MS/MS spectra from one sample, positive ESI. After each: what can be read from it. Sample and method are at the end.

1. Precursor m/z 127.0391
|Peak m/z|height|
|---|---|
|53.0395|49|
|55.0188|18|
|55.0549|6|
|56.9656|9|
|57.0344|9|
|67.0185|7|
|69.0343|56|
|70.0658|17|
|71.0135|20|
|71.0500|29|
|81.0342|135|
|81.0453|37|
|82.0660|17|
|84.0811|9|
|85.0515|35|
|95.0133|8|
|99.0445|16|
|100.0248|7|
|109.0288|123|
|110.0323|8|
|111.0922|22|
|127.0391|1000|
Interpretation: Mass differences fit H2O to 109.0288, CO to 99.0445, CH2O2 to 81.0342, C2H2O3 to 53.0395. Small ions: 109.0288 C6H5O2+, 99.0445 C5H7O2+. Energy setting: 27.5.

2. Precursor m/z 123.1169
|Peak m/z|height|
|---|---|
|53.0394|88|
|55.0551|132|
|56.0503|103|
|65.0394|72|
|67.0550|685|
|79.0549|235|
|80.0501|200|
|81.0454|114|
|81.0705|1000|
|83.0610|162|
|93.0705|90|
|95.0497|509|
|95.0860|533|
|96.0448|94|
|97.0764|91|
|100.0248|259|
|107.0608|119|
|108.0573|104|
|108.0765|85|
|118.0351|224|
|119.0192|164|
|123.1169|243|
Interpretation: Best ion formula, uncertain: C9H15+. The call may need more than this one scan. Energy setting: 27.5.
Peaks:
- 53.0394: C4H5+
- 55.0551: C4H7+
- 65.0394: C5H5+
- 67.0550: C5H7+
- 79.0549: C6H7+
- 81.0705: C6H9+
- 93.0705: C7H9+
- 95.0860: C7H11+
- 123.1169: C9H15+ (precursor)

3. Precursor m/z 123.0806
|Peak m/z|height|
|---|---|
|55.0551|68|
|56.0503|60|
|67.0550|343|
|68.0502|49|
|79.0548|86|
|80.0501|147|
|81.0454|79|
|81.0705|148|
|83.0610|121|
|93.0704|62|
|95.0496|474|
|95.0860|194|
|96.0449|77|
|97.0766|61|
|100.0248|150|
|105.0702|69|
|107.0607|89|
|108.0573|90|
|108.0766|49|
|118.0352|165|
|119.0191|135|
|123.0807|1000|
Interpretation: Best ion formula, uncertain: C8H11O+. The call may need more than this one scan. Energy setting: 27.5.
Peaks:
- 55.0551: C4H7+
- 67.0550: C5H7+
- 79.0548: C6H7+
- 81.0705: C6H9+
- 93.0704: C7H9+
- 95.0496: C6H7O+
- 95.0860: C7H11+
- 105.0702: C8H9+
- 108.0573: C7H8O+•
- 123.0807: C8H11O+ (precursor)

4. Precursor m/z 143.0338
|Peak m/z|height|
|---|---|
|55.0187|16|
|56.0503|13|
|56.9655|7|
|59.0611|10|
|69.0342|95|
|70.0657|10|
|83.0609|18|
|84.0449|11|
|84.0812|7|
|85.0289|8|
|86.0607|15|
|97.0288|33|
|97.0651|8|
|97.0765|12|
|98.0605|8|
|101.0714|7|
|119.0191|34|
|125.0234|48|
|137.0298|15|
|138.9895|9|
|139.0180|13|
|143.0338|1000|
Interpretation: Mass differences fit H2O to 125.0234, CH2O2 to 97.0288, C2H2O3 to 69.0342. Small ions: 125.0234 C6H5O3+, 97.0288 C5H5O2+. Energy setting: 27.5.

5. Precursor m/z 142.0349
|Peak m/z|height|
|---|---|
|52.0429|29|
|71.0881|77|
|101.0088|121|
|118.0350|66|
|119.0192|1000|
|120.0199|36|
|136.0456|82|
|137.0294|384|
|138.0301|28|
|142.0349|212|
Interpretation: Reads as magnesium adduct ion (MgC4H8NO3+). Energy setting: 27.5.

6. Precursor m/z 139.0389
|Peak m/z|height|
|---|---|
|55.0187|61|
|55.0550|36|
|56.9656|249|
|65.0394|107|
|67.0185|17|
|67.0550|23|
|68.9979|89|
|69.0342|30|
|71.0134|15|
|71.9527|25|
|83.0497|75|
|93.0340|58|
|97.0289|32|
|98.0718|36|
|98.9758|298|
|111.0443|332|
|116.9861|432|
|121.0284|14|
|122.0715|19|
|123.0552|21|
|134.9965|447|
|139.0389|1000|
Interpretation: Ion C7H7O3+, likely [M+H]+ of C7H6O3; structure open. Energy setting: 27.5.

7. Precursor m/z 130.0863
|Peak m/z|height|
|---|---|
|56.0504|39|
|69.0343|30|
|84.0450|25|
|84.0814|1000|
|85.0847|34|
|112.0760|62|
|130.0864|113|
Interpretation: Tentatively Pipecolic acid, O=C(O)C1CCCCN1 (C6H11NO2, [M+H]+). Energy setting: 27.5.
Peaks:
- 84.0814: C5H10N+
- 112.0760: C6H10NO+
- 130.0864: C6H12NO2+ (precursor)
Structure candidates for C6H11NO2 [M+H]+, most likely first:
- Pipecolic acid, O=C(O)C1CCCCN1: 61%
- not listed: 39%

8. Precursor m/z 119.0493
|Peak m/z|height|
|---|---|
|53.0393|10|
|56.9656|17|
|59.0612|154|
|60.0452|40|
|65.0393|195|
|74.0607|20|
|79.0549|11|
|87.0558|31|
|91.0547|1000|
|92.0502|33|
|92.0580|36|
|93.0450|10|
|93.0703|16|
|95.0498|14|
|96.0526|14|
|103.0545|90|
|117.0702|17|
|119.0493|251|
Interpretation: Ion formula C8H7O+; adduct and structure open. Energy setting: 27.5.
Peaks:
- 65.0393: C5H5+
- 91.0547: C7H7+
- 119.0493: C8H7O+ (precursor)
Structure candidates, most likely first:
- Phenylacetic acid, O=C(O)Cc1ccccc1 as [M+H-H2O]+: 30%
- 4-ethenylidenecyclohexa-2,5-dien-1-one, C=C=C1C=CC(=O)C=C1 as [M+H]+: 4%
- not listed: 66%

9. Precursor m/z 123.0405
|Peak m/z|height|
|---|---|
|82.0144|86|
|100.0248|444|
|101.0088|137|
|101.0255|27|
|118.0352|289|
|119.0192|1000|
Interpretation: Reads as magnesium adduct ion (MgC4H7N2O+). Energy setting: 27.5.

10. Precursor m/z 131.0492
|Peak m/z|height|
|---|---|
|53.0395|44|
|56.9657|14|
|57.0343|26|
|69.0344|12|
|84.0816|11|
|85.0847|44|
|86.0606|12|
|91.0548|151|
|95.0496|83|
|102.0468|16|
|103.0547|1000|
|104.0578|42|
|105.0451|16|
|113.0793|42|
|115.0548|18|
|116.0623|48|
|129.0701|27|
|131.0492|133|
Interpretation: Best ion formula, uncertain: C9H7O+. The call may need more than this one scan. Energy setting: 27.5.
Peaks:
- 103.0547: C8H7+
- 131.0492: C9H7O+ (precursor)
Structure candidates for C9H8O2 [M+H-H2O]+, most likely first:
- Cinnamic acid, O=C(O)C=Cc1ccccc1: 30%
- not listed: 70%

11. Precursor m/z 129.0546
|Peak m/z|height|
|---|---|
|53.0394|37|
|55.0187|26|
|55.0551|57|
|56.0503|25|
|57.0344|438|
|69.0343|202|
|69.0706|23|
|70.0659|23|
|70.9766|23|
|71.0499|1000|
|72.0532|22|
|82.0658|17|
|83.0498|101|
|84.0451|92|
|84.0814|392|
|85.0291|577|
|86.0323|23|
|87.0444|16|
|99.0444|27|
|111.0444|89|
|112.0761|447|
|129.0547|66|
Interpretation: Mass differences fit CH2O2 to 83.0498, C2H4O2 to 69.0343. Small ions: 111.0444 C6H7O2+. Energy setting: 27.5.

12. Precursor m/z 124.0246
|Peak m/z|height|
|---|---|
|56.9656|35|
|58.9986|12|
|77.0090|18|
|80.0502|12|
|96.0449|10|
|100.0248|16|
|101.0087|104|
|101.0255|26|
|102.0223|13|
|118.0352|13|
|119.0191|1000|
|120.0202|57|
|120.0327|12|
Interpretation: Reads as magnesium adduct ion (MgC4H6NO2+). Energy setting: 27.5.

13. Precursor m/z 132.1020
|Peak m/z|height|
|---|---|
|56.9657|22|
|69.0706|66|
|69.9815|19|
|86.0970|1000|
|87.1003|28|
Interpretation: [M+H]+ of C6H13NO2; a weak lead is Leucine, CC(C)CC(N)C(=O)O or something close to it. Energy setting: 27.5.
Peaks:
- 69.0706: C5H9+
- 86.0970: C5H12N+
Structure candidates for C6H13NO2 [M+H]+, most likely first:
- Leucine, CC(C)CC(N)C(=O)O: 56%
- Isoleucine, CCC(C)C(N)C(=O)O: 8%
- not listed: 36%

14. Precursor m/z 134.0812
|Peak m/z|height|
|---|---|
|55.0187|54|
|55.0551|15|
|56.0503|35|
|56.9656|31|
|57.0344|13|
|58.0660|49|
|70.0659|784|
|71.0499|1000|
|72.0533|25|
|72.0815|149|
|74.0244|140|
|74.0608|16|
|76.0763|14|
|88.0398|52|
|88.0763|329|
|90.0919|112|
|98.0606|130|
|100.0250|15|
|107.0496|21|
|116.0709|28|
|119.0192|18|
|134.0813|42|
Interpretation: [M+H]+ of C5H11NO3, probably NC(CCCO)C(=O)O. Energy setting: 27.5.
Peaks:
- 55.0187: C3H3O+
- 58.0660: C3H8N+
- 70.0659: C4H8N+
- 71.0499: C4H7O+
- 72.0815: C4H10N+
- 74.0244: C2H4NO2+
- 88.0398: C3H6NO2+
- 88.0763: C4H10NO+
- 90.0919: C4H12NO+
- 98.0606: C5H8NO+
- 134.0813: C5H12NO3+ (precursor)
Structure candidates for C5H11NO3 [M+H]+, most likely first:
- NC(CCCO)C(=O)O: 72%
- not listed: 28%

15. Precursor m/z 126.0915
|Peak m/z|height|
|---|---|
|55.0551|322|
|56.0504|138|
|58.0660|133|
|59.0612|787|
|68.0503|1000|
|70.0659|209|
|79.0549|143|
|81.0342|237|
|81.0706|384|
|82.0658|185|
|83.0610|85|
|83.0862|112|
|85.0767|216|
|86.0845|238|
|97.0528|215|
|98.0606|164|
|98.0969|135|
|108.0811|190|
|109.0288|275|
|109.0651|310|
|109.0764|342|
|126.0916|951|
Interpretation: Best ion formula, uncertain: C7H12NO+. The call may need more than this one scan. Energy setting: 27.5.
Peaks:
- 55.0551: C4H7+
- 56.0504: C3H6N+
- 58.0660: C3H8N+
- 68.0503: C4H6N+
- 70.0659: C4H8N+
- 79.0549: C6H7+
- 81.0342: C5H5O+
- 81.0706: C6H9+
- 82.0658: C5H8N+
- 83.0862: C6H11+
- 98.0606: C5H8NO+
- 98.0969: C6H12N+
- 108.0811: C7H10N+
- 109.0651: C7H9O+
- 126.0916: C7H12NO+ (precursor)
Structure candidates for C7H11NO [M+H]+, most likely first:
- 4-propyl-1,2-dihydropyrrol-5-one, CCCC1=CCNC1=O: 12%
- 4-ethyl-3-methyl-1,2-dihydropyrrol-5-one, CCC1=C(C)CNC1=O: 5%
- 3-propyl-1,2-dihydropyrrol-5-one, CCCC1=CC(=O)NC1: 4%
- not listed: 79%

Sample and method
Species named by the depositors: Cheniella glauca
Acquired on: Q Exactive
Title: Reference metabolome of Cheniella glauca, several tissues, redundant spectra removed
